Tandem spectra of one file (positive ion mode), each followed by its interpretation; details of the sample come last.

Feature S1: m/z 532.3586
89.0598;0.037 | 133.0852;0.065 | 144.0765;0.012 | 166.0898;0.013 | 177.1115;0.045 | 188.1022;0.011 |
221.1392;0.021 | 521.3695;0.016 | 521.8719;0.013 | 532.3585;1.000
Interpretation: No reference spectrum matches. No formula scored well. Low-mass fragments fit 144.0765 C5H10N3O2+, 89.0598 C4H9O2+. Retention 486 s.

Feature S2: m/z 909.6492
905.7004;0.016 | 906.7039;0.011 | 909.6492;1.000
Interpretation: Tentative composition C46H94NaO15+. Another ion of the same compound would help confirm this. Retention 486 s.

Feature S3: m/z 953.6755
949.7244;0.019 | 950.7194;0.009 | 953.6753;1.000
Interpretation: Tentative composition C48H98NaO16+. Another ion of the same compound would help confirm this. Retention 486 s.

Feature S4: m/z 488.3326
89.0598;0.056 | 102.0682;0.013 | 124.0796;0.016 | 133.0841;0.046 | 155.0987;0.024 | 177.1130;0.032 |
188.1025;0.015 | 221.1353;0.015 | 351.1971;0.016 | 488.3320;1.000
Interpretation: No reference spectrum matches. No formula scored well. Low-mass fragments fit 89.0598 C4H9O2+. Retention 486 s.

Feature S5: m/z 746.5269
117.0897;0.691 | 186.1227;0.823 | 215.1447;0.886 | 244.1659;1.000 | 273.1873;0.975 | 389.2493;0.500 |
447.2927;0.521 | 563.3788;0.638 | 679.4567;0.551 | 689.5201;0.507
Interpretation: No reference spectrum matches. No formula scored well. Retention 487 s.

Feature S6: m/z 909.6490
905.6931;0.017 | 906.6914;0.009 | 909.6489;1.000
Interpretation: Tentative composition C46H94NaO15+. Another ion of the same compound would help confirm this. Retention 487 s.

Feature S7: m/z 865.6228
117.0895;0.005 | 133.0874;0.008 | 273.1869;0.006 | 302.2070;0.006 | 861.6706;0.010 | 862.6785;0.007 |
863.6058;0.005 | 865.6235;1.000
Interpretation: Tentative composition C44H90NaO14+. Another ion of the same compound would help confirm this. Retention 487 s.

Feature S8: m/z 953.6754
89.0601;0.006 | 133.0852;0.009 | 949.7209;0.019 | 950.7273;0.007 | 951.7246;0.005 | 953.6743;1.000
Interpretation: Tentative composition C48H98NaO16+. Another ion of the same compound would help confirm this. Retention 487 s.
